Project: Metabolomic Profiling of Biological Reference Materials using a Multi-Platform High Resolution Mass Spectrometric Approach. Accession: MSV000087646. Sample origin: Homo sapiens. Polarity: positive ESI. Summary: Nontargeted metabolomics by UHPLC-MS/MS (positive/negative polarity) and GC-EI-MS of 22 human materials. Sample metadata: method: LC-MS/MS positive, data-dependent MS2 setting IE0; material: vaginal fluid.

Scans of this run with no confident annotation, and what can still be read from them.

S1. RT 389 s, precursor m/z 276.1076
Large (> 20 %)	126.055 [C6H8NO2+ (loss of C5H10O5)], 138.055 [C7H8NO2+ (loss of C4H10O5)], 144.066 [C6H10NO3+ (loss of C5H8O4)], 168.066 [C8H10NO3+ (loss of C3H8O4)], 258.133
Medium (5–20 %)	84.044 [C4H6NO+ (loss of C7H12O6)], 86.096 [C5H12N+ (loss of C6H6O7)], 132.102 [C6H14NO2+ (loss of C5H4O5)], 186.076 [C8H12NO4+ (loss of C3H6O3)], 230.139
Annotation: [M+H-H2O]+ of C11H19NO8; best candidate, uncertain: N-Acetylmuramic Acid, CC(=O)NC1C(O)OC(CO)C(O)C1OC(C)C(=O)O. Confidence 0.52.
Ranked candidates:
  N-Acetylmuramic Acid, CC(=O)NC1C(O)OC(CO)C(O)C1OC(C)C(=O)O as [M+H-H2O]+ 0.52
  CC(O)=NC1C2OCC(O2)C(O)C1OC(C)C(=O)O as [M+H]+ 0.17
  other 0.31

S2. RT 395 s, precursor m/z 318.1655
Large (> 20 %)	72.081 [C4H10N+], 90.055 [C3H8NO2+], 183.113 [C9H15N2O2+ (loss of C4H9NO4)], 201.123 [C9H17N2O3+ (loss of C4H7NO3)], 211.108 [C10H15N2O3+ (loss of C3H9NO3)]
Medium (5–20 %)	86.096 [C5H12N+], 116.071 [C5H10NO2+], 175.108 [C7H15N2O3+ (loss of C6H9NO3)], 189.124 [C8H17N2O3+ (loss of C5H7NO3)], 229.118 [C10H17N2O4+ (loss of C3H7NO2)]
Annotation: Tentatively Glu-Val-Ala, CC(NC(=O)C(NC(=O)C(N)CCC(=O)O)C(C)C)C(=O)O or a related isomer (C13H23N3O6, [M+H]+). Confidence 0.51.
Ranked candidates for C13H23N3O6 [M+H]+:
  Glu-Val-Ala, CC(NC(=O)C(NC(=O)C(N)CCC(=O)O)C(C)C)C(=O)O 0.24
  other 0.76

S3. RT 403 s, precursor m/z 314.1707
Large (> 20 %)	70.065 [C4H8N+], 116.071 [C5H10NO2+ (loss of C9H14N2O3)], 171.113 [C8H15N2O2+ (loss of C6H9NO3)], 199.108 [C9H15N2O3+ (loss of C5H9NO2)], 213.123 [C10H17N2O3+ (loss of C4H7NO2)], 314.171 [C14H24N3O5+ precursor]
Medium (5–20 %)	74.060 [C3H8NO+], 153.102 [C8H13N2O+ (loss of C6H11NO4)], 155.082 [C7H11N2O2+ (loss of C7H13NO3)], 181.097 [C9H13N2O2+ (loss of C5H11NO3)]
Annotation: Likely Thr-Pro-Pro, CC(O)C(N)C(=O)N1CCCC1C(=O)N1CCCC1C(=O)O or a close isomer (C14H23N3O5, [M+H]+). Confidence 0.76.
Ranked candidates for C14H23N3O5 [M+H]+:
  Thr-Pro-Pro, CC(O)C(N)C(=O)N1CCCC1C(=O)N1CCCC1C(=O)O 0.76
  other 0.24

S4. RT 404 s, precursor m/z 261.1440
Large (> 20 %)	86.096 [C5H12N+ (loss of C6H9NO5)], 148.060 [C5H10NO4+ (loss of C6H11NO)]
Medium (5–20 %)	261.145 [C11H21N2O5+ precursor]
Small (≤ 5 %)	130.050
Annotation: Likely Leu-Glu, CC(C)CC(N)C(=O)NC(CCC(=O)O)C(=O)O or a close isomer (C11H20N2O5, [M+H]+). Likely class: Carboxylic acids and derivatives. Confidence 0.88.
Ranked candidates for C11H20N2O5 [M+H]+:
  Leu-Glu, CC(C)CC(N)C(=O)NC(CCC(=O)O)C(=O)O 0.88
  other 0.12

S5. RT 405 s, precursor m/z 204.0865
Large (> 20 %)	84.044 [C4H6NO+ (loss of C4H8O4)], 84.081 [C5H10N+ (loss of C3H4O5)], 126.055 [C6H8NO2+ (loss of C2H6O3)], 129.102, 138.055 [C7H8NO2+ (loss of CH6O3)], 144.066 [C6H10NO3+ (loss of C2H4O2)], 168.066 [C8H10NO3+ (loss of 2 H2O)], 204.087 [C8H14NO5+ precursor]
Medium (5–20 %)	60.045 [C2H6NO+ (loss of C6H8O4)], 186.076 [C8H12NO4+ (loss of H2O)]
Annotation: Likely N-acetylglucosamine, CC(=O)NC1C(O)OC(CO)C(O)C1O or a close isomer (C8H15NO6, [M+H-H2O]+). Confidence 0.76.
Ranked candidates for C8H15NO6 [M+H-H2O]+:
  N-acetylglucosamine, CC(=O)NC1C(O)OC(CO)C(O)C1O 0.22
  N-Acetyl-D-Mannosamine, CC(=O)NC(C=O)C(O)C(O)C(O)CO 0.05
  other 0.73

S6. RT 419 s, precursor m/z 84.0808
Large (> 20 %)	56.050 [C3H6N+ (loss of C2H4)], 84.081 [C5H10N+ precursor]
Medium (5–20 %)	61.975
Annotation: Likely formula C5H9N ([M+H]+, ion C5H10N+). A better scan would help confirm this. Confidence 0.91.
Ranked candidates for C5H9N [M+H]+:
  2-Methylbutyronitrile, CCC(C)C#N 0.14
  1-methyl-1-azaspiro[2.2]pentane, CN1CC12CC2 0.04
  N-ethylcyclopropen-1-amine, CCNC1=CC1 0.03
  other 0.79

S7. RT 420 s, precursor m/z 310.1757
Large (> 20 %)	70.065 [C4H8N+], 213.123 [C10H17N2O3+ (loss of C5H7NO)], 310.176 [C15H24N3O4+ precursor]
Medium (5–20 %)	84.081 [C5H10N+], 116.071 [C5H10NO2+ (loss of C10H14N2O2)], 126.055 [C6H8NO2+ (loss of C9H16N2O2)], 129.102 [C6H13N2O+ (loss of C9H11NO3)], 195.113 [C10H15N2O2+ (loss of C5H9NO2)], 292.129, 293.114
Annotation: Likely Pro-Pro-Pro, O=C(O)C1CCCN1C(=O)C1CCCN1C(=O)C1CCCN1 or a close isomer (C15H23N3O4, [M+H]+). Confidence 0.75.
Ranked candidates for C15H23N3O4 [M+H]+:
  Pro-Pro-Pro, O=C(O)C1CCCN1C(=O)C1CCCN1C(=O)C1CCCN1 0.75
  other 0.25

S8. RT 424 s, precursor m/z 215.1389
Large (> 20 %)	72.081 [C4H10N+ (loss of C6H9NO3)], 116.071 [C5H10NO2+ (loss of C5H9NO)]
Medium (5–20 %)	215.139 [C10H19N2O3+ precursor]
Small (≤ 5 %)	70.065 [C4H8N+ (loss of C6H11NO3)]
Annotation: Likely Valylproline, CC(C)C(N)C(=O)N1CCCC1C(=O)O or a close isomer (C10H18N2O3, [M+H]+). Confidence 0.77.
Ranked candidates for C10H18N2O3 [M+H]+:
  Valylproline, CC(C)C(N)C(=O)N1CCCC1C(=O)O 0.77
  other 0.23

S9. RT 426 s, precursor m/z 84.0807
Large (> 20 %)	56.050 [C3H6N+ (loss of C2H4)], 84.081 [C5H10N+ precursor]
Medium (5–20 %)	54.010
Annotation: Composition C5H10N+; not identified further. A better scan would help confirm this. Confidence 0.98.
Ranked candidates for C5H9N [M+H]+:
  Pentanenitrile, CCCCC#N 0.11
  2-Methylbutyronitrile, CCC(C)C#N 0.06
  other 0.83

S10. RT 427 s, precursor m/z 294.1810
Large (> 20 %)	84.081 [C5H10N+], 120.081 [C8H10N+ (loss of C7H14N2O3)], 129.102 [C6H13N2O+ (loss of C9H11NO2)], 130.086 [C6H12NO2+ (loss of C9H12N2O)], 147.113 [C6H15N2O2+ (loss of C9H9NO)], 294.181 [C15H24N3O3+ precursor]
Medium (5–20 %)	86.096 [C5H12N+], 101.107 [C5H13N2+ (loss of C10H11NO3)], 147.076 [C5H11N2O3+ (loss of C10H13N)], 276.170 [C15H22N3O2+ (loss of H2O)]
Annotation: Tentatively phenylalanyllysine, NCCCCC(NC(=O)C(N)Cc1ccccc1)C(=O)O or a related isomer (C15H23N3O3, [M+H]+). Confidence 0.53.
Ranked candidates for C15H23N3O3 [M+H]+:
  phenylalanyllysine, NCCCCC(NC(=O)C(N)Cc1ccccc1)C(=O)O 0.42
  other 0.58

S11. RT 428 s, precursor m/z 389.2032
Large (> 20 %)	86.096 [C5H12N+], 131.118 [C6H15N2O+], 225.123 [C11H17N2O3+ (loss of C5H12N2O4)], 242.150 [C11H20N3O3+ (loss of C5H9NO4)]
Medium (5–20 %)	148.060 [C5H10NO4+], 197.128 [C10H17N2O2+ (loss of C6H12N2O5)], 214.155 [C10H20N3O2+ (loss of C6H9NO5)], 258.108 [C10H16N3O5+ (loss of C6H13NO2)], 259.092 [C10H15N2O6+ (loss of C6H14N2O)], 276.119 [C10H18N3O6+ (loss of C6H11NO)]
Annotation: Tentatively Leu-Gln-Glu, CC(C)CC(N)C(=O)NC(CCC(N)=O)C(=O)NC(CCC(=O)O)C(=O)O or a related isomer (C16H28N4O7, [M+H]+). Confidence 0.51.
Ranked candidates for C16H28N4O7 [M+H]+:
  Ile-Gln-Glu, CCC(C)C(N)C(=O)NC(CCC(N)=O)C(=O)NC(CCC(=O)O)C(=O)O 0.17
  Leu-Gln-Glu, CC(C)CC(N)C(=O)NC(CCC(N)=O)C(=O)NC(CCC(=O)O)C(=O)O 0.11
  other 0.72

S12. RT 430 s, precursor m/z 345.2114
Large (> 20 %)	72.081 [C4H10N+], 86.096 [C5H12N+], 133.061 [C4H9N2O3+], 185.165 [C10H21N2O+ (loss of C5H8N2O4)], 213.160 [C11H21N2O2+ (loss of C4H8N2O3)]
Medium (5–20 %)	232.128
Small (≤ 5 %)	70.065, 87.055, 129.102, 328.197
Annotation: Likely formula C15H28N4O5 ([M+H]+, ion C15H29N4O5+). Likely class: Polypeptides. Confidence 0.98.
Ranked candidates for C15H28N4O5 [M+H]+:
  Val-Leu-Asn, CC(C)CC(NC(=O)C(N)C(C)C)C(=O)NC(CC(N)=O)C(=O)O 0.21
  Val-Ile-Asn, CCC(C)C(NC(=O)C(N)C(C)C)C(=O)NC(CC(N)=O)C(=O)O 0.08
  other 0.71

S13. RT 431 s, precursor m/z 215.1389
Large (> 20 %)	72.081 [C4H10N+ (loss of C6H9NO3)], 116.071 [C5H10NO2+ (loss of C5H9NO)]
Medium (5–20 %)	215.139 [C10H19N2O3+ precursor]
Small (≤ 5 %)	70.065 [C4H8N+ (loss of C6H11NO3)]
Annotation: Likely Valylproline, CC(C)C(N)C(=O)N1CCCC1C(=O)O or a close isomer (C10H18N2O3, [M+H]+). Confidence 0.77.
Ranked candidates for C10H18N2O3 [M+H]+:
  Valylproline, CC(C)C(N)C(=O)N1CCCC1C(=O)O 0.77
  other 0.23

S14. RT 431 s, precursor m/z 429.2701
Large (> 20 %)	116.071 [C5H10NO2+], 215.139 [C10H19N2O3+]
Medium (5–20 %)	70.065 [C4H8N+], 72.081 [C4H10N+], 232.005, 244.166 [C11H22N3O3+ (loss of C9H15NO3)], 245.168, 407.928
Annotation: Best ion formula, uncertain: C20H37N4O6+. Confidence 0.69.

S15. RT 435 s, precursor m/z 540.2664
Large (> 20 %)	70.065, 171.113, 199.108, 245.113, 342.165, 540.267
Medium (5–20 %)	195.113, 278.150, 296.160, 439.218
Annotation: By mass alone: 171.113 C8H15N2O2+, 70.065 C4H8N+. Commonly read as 70.065 (proline immonium), though other structures fit. Tentative formulas, best first: C24H38N5O9+ (score 0.13, explains 96%). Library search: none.

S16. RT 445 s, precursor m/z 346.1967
Large (> 20 %)	72.081 [C4H10N+], 86.096 [C5H12N+], 185.165 [C10H21N2O+ (loss of C5H7NO5)], 213.160 [C11H21N2O2+ (loss of C4H7NO4)], 233.113 [C9H17N2O5+ (loss of C6H11NO)]
Annotation: Likely formula C15H27N3O6 ([M+H]+, ion C15H28N3O6+). Confidence 0.99.
Ranked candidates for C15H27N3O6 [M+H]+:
  Leu-Val-Asp, CC(C)CC(N)C(=O)NC(C(=O)NC(CC(=O)O)C(=O)O)C(C)C 0.30
  Ile-Val-Asp, CCC(C)C(N)C(=O)NC(C(=O)NC(CC(=O)O)C(=O)O)C(C)C 0.10
  other 0.60

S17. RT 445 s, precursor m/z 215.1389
Large (> 20 %)	72.081 [C4H10N+ (loss of C6H9NO3)], 86.096 [C5H12N+ (loss of C5H7NO3)], 116.071 [C5H10NO2+ (loss of C5H9NO)], 187.144 [C9H19N2O2+ (loss of CO)], 215.139 [C10H19N2O3+ precursor]
Medium (5–20 %)	58.065 [C3H8N+ (loss of C7H11NO3)], 70.065 [C4H8N+ (loss of C6H11NO3)], 84.044 [C4H6NO+ (loss of C6H13NO2)], 132.102 [C6H14NO2+ (loss of C4H5NO)], 169.134 [C9H17N2O+ (loss of CH2O2)]
Annotation: Composition C10H19N2O3+; not identified further. A better scan would help confirm this. Confidence 0.98.

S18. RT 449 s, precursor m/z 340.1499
Large (> 20 %)	207.113 [C11H15N2O2+ (loss of C4H7NO4)]
Medium (5–20 %)	120.081 [C8H10N+], 235.107 [C12H15N2O3+ (loss of C3H7NO3)]
Small (≤ 5 %)	60.045, 87.055, 162.091 [C10H12NO+ (loss of C5H10N2O5)], 237.090, 253.118, 322.139 [C15H20N3O5+ (loss of H2O)]
Annotation: Tentatively Ser-Phe-Ser, NC(CO)C(=O)NC(Cc1ccccc1)C(=O)NC(CO)C(=O)O or a related isomer (C15H21N3O6, [M+H]+). Confidence 0.64.
Ranked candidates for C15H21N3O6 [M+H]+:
  Ser-Phe-Ser, NC(CO)C(=O)NC(Cc1ccccc1)C(=O)NC(CO)C(=O)O 0.64
  Phe-Ser-Ser, NC(Cc1ccccc1)C(=O)NC(CO)C(=O)NC(CO)C(=O)O 0.03
  other 0.33

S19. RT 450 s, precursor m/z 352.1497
Large (> 20 %)	120.081 [C8H10N+], 187.071 [C7H11N2O4+ (loss of C9H11NO2)], 249.123 [C13H17N2O3+ (loss of C3H5NO3)], 277.118 [C14H17N2O4+ (loss of C2H5NO2)]
Medium (5–20 %)	72.081 [C4H10N+], 102.055 [C4H8NO2+], 136.076 [C8H10NO+], 186.091 [C12H12NO+ (loss of C4H10N2O5)], 205.082 [C7H13N2O5+ (loss of C9H9NO)], 253.082 [C11H13N2O5+ (loss of C5H9NO)]
Annotation: Likely Phe-Glu-Gly, NC(Cc1ccccc1)C(=O)NC(CCC(=O)O)C(=O)NCC(=O)O or a close isomer (C16H21N3O6, [M+H]+). Confidence 0.73.
Ranked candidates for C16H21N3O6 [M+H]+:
  Phe-Glu-Gly, NC(Cc1ccccc1)C(=O)NC(CCC(=O)O)C(=O)NCC(=O)O 0.73
  other 0.27

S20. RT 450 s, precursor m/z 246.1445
Large (> 20 %)	86.096 [C5H12N+ (loss of C5H8N2O4)], 87.055 [C3H7N2O+ (loss of C7H13NO3)], 132.102 [C6H14NO2+ (loss of C4H6N2O2)], 141.102 [C7H13N2O+ (loss of C3H7NO3)], 166.086 [C9H12NO2+ (loss of CH8N2O2)], 187.108 [C8H15N2O3+ (loss of C2H5NO)], 200.140 [C9H18N3O2+ (loss of CH2O2)], 212.092, 229.118 [C10H17N2O4+ (loss of NH3)]
Medium (5–20 %)	183.113 [C9H15N2O2+ (loss of CH5NO2)]
Annotation: Composition C10H20N3O4+; not identified further. Confidence 1.00.

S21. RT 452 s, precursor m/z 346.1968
Large (> 20 %)	72.081 [C4H10N+], 86.096 [C5H12N+], 185.165 [C10H21N2O+ (loss of C5H7NO5)], 213.159 [C11H21N2O2+ (loss of C4H7NO4)]
Medium (5–20 %)	85.028 [C4H5O2+], 247.128 [C10H19N2O5+ (loss of C5H9NO)]
Small (≤ 5 %)	70.065, 129.102, 269.138
Annotation: Likely formula C15H27N3O6 ([M+H]+, ion C15H28N3O6+). Confidence 0.97.
Ranked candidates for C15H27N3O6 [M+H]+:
  Leu-Val-Asp, CC(C)CC(N)C(=O)NC(C(=O)NC(CC(=O)O)C(=O)O)C(C)C 0.30
  Ile-Val-Asp, CCC(C)C(N)C(=O)NC(C(=O)NC(CC(=O)O)C(=O)O)C(C)C 0.10
  other 0.60

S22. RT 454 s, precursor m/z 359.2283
Large (> 20 %)	86.096 [C5H12N+], 133.061 [C4H9N2O3+], 199.180 [C11H23N2O+ (loss of C5H8N2O4)], 227.175 [C12H23N2O2+ (loss of C4H8N2O3)]
Medium (5–20 %)	246.145 [C10H20N3O4+ (loss of C6H11NO)]
Small (≤ 5 %)	229.118
Annotation: Tentatively Ile-Leu-Asn, CCC(C)C(N)C(=O)NC(CC(C)C)C(=O)NC(CC(N)=O)C(=O)O or a related isomer (C16H30N4O5, [M+H]+). Confidence 0.51.
Ranked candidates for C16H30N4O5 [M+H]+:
  Ile-Leu-Asn, CCC(C)C(N)C(=O)NC(CC(C)C)C(=O)NC(CC(N)=O)C(=O)O 0.11
  Leu-Leu-Asn, CC(C)CC(N)C(=O)NC(CC(C)C)C(=O)NC(CC(N)=O)C(=O)O 0.06
  Leu-Ile-Asn, CCC(C)C(NC(=O)C(N)CC(C)C)C(=O)NC(CC(N)=O)C(=O)O 0.05
  Ile-Ile-Asn, CCC(C)C(N)C(=O)NC(C(=O)NC(CC(N)=O)C(=O)O)C(C)CC 0.05
  other 0.73

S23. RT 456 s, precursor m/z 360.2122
Large (> 20 %)	72.081 [C4H10N+], 86.096 [C5H12N+], 185.165 [C10H21N2O+ (loss of C6H9NO5)], 213.160 [C11H21N2O2+ (loss of C5H9NO4)]
Medium (5–20 %)	148.060 [C5H10NO4+], 261.144 [C11H21N2O5+ (loss of C5H9NO)]
Annotation: Tentatively Ile-Val-Glu, CCC(C)C(N)C(=O)NC(C(=O)NC(CCC(=O)O)C(=O)O)C(C)C or a related isomer (C16H29N3O6, [M+H]+). Confidence 0.51.
Ranked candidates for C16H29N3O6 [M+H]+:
  Leu-Val-Glu, CC(C)CC(N)C(=O)NC(C(=O)NC(CCC(=O)O)C(=O)O)C(C)C 0.18
  Ile-Val-Glu, CCC(C)C(N)C(=O)NC(C(=O)NC(CCC(=O)O)C(=O)O)C(C)C 0.09
  Val-Leu-Glu, CC(C)CC(NC(=O)C(N)C(C)C)C(=O)NC(CCC(=O)O)C(=O)O 0.04
  other 0.69

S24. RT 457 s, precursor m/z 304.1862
Large (> 20 %)	70.065 [C4H8N+], 86.096 [C5H12N+], 157.108, 187.144 [C9H19N2O2+ (loss of C4H7NO3)], 191.103 [C7H15N2O4+ (loss of C6H11NO)], 215.139 [C10H19N2O3+ (loss of C3H7NO2)], 276.182
Medium (5–20 %)	110.071 [C5H8N3+ (loss of C8H18O5)], 142.123 [C8H16NO+ (loss of C5H10N2O4)], 259.154
Annotation: Composition C13H26N3O5+; not identified further. Confidence 1.00.

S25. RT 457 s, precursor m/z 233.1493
Large (> 20 %)	74.060 [C3H8NO+ (loss of C7H13NO3)], 132.102 [C6H14NO2+ (loss of C4H7NO2)], 233.149 [C10H21N2O4+ precursor]
Medium (5–20 %)	86.096 [C5H12N+ (loss of C5H9NO4)], 187.144 [C9H19N2O2+ (loss of CH2O2)], 215.139 [C10H19N2O3+ (loss of H2O)]
Small (≤ 5 %)	56.050 [C3H6N+ (loss of C7H15NO4)], 58.065, 84.044, 169.134
Annotation: Likely formula C10H20N2O4 ([M+H]+, ion C10H21N2O4+). Confidence 0.99.
Ranked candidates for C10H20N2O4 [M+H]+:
  Threonylleucine, CC(C)CC(NC(=O)C(N)C(C)O)C(=O)O 0.30
  Thr-Ile, CCC(C)C(NC(=O)C(N)C(C)O)C(=O)O 0.10
  other 0.60

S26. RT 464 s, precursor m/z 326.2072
Large (> 20 %)	70.065 [C4H8N+], 183.149 [C10H19N2O+ (loss of C6H9NO3)], 211.144 [C11H19N2O2+ (loss of C5H9NO2)], 213.123 [C10H17N2O3+ (loss of C6H11NO)]
Medium (5–20 %)	86.096 [C5H12N+], 116.071 [C5H10NO2+], 326.206 [C16H28N3O4+ precursor]
Small (≤ 5 %)	126.055
Annotation: Tentatively Ile-Pro-Pro, CCC(C)C(N)C(=O)N1CCCC1C(=O)N1CCCC1C(=O)O or a related isomer (C16H27N3O4, [M+H]+). Confidence 0.56.
Ranked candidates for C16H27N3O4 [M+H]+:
  Ile-Pro-Pro, CCC(C)C(N)C(=O)N1CCCC1C(=O)N1CCCC1C(=O)O 0.56
  Leu-Pro-Pro, CC(C)CC(N)C(=O)N1CCCC1C(=O)N1CCCC1C(=O)O 0.13
  other 0.31

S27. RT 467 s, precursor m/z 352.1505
Large (> 20 %)	120.081 [C8H10N+], 148.061 [C5H10NO4+], 205.082 [C7H13N2O5+ (loss of C9H9NO)], 205.098 [C11H13N2O2+ (loss of C5H9NO4)], 249.127, 352.148 [C16H22N3O6+ precursor]
Medium (5–20 %)	86.096 [C5H12N+], 136.076 [C8H10NO+], 177.102 [C10H13N2O+ (loss of C6H9NO5)], 239.102 [C11H15N2O4+ (loss of C5H7NO2)]
Annotation: Likely Phe-Gly-Glu, NC(Cc1ccccc1)C(=O)NCC(=O)NC(CCC(=O)O)C(=O)O or a close isomer (C16H21N3O6, [M+H]+). Confidence 0.72.
Ranked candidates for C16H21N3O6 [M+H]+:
  Phe-Gly-Glu, NC(Cc1ccccc1)C(=O)NCC(=O)NC(CCC(=O)O)C(=O)O 0.72
  other 0.28

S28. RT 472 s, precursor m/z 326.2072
Large (> 20 %)	70.065 [C4H8N+], 183.149 [C10H19N2O+ (loss of C6H9NO3)], 211.144 [C11H19N2O2+ (loss of C5H9NO2)], 213.123 [C10H17N2O3+ (loss of C6H11NO)]
Medium (5–20 %)	86.096 [C5H12N+], 116.071 [C5H10NO2+], 326.208 [C16H28N3O4+ precursor]
Small (≤ 5 %)	83.060, 98.060, 126.055
Annotation: Tentatively Ile-Pro-Pro, CCC(C)C(N)C(=O)N1CCCC1C(=O)N1CCCC1C(=O)O or a related isomer (C16H27N3O4, [M+H]+). Likely class: Polypeptides. Confidence 0.56.
Ranked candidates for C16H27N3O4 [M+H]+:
  Ile-Pro-Pro, CCC(C)C(N)C(=O)N1CCCC1C(=O)N1CCCC1C(=O)O 0.56
  Leu-Pro-Pro, CC(C)CC(N)C(=O)N1CCCC1C(=O)N1CCCC1C(=O)O 0.13
  other 0.31

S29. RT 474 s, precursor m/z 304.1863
Large (> 20 %)	159.113 [C7H15N2O2+ (loss of C6H11NO3)], 187.108 [C8H15N2O3+ (loss of C5H11NO2)]
Medium (5–20 %)	72.081 [C4H10N+]
Small (≤ 5 %)	60.045, 87.055, 114.091, 118.086 [C5H12NO2+ (loss of C8H14N2O3)], 217.155
Annotation: Tentatively Ser-Val-Val, CC(C)C(NC(=O)C(NC(=O)C(N)CO)C(C)C)C(=O)O or a related isomer (C13H25N3O5, [M+H]+). Confidence 0.66.
Ranked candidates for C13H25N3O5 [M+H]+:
  Ser-Val-Val, CC(C)C(NC(=O)C(NC(=O)C(N)CO)C(C)C)C(=O)O 0.66
  other 0.34

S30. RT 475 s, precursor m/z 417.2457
Large (> 20 %)	70.065 [C4H8N+], 175.119 [C6H15N4O2+], 203.102 [C8H15N2O4+], 417.245 [C17H33N6O6+ precursor]
Medium (5–20 %)	86.096 [C5H12N+], 187.144 [C9H19N2O2+], 271.176 [C12H23N4O3+ (loss of C5H10N2O3)], 300.082
Small (≤ 5 %)	72.081 [C4H10N+], 170.036 [C11H6O2+•]
Annotation: Likely formula C17H32N6O6 ([M+H]+, ion C17H33N6O6+). A better scan would help confirm this. Confidence 0.87.
Ranked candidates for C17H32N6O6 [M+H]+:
  glutamylleucylarginine, CC(C)CC(NC(=O)C(N)CCC(=O)O)C(=O)NC(CCCN=C(N)N)C(=O)O 0.07
  CC(C)CC(NC(=O)CCC(N)C(=O)O)C(=O)NC(CCCN=C(N)N)C(=O)O 0.05
  leucylglutamylarginine, CC(C)CC(N)C(=O)NC(CCC(=O)O)C(=O)NC(CCCN=C(N)N)C(=O)O 0.04
  other 0.84
